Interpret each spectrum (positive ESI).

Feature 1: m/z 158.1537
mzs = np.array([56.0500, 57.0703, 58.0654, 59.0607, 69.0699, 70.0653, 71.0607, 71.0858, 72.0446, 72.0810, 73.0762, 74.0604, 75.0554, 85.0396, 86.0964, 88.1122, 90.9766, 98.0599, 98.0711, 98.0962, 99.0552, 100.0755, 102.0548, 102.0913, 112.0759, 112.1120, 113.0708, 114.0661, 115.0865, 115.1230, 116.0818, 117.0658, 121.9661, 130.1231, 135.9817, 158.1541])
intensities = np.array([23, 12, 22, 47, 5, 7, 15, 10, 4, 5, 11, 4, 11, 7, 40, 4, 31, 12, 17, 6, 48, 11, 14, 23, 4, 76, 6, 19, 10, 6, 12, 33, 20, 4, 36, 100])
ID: Ion C9H20NO+, likely [M+H]+ of C9H19NO; structure open. RT 704 s.

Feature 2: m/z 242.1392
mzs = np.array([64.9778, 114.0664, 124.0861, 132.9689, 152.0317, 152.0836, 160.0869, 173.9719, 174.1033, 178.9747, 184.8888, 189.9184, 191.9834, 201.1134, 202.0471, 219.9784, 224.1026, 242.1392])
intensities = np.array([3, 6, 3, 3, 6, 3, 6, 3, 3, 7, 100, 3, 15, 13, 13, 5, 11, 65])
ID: Small ions: 160.0869 C9H10N3+. RT 707 s.

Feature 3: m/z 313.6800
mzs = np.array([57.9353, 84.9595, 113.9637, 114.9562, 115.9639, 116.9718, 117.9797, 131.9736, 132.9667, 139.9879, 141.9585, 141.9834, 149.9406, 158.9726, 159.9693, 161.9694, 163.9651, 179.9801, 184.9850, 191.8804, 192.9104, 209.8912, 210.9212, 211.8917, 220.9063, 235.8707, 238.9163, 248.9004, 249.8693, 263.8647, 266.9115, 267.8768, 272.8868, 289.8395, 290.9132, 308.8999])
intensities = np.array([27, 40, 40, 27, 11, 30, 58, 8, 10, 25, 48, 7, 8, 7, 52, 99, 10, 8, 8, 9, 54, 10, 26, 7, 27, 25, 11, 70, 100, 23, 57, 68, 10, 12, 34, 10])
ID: Reads as inorganic or metal-containing ion. Estimated probability 0.80. RT 714 s.

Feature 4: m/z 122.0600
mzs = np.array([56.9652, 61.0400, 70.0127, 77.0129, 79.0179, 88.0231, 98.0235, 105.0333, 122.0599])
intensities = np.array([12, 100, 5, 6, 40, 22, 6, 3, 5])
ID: Best ion formula, uncertain: C7H8NO+. Another ion of the same compound would help confirm this. Much of the strong signal is not assigned to this ion. RT 739 s.

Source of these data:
Acquired on: Q Exactive
Run type: blank
Method: C18 RP-UHPLC positive mode, Q Exactive
Title: SEED Grants - - Urine
Accession: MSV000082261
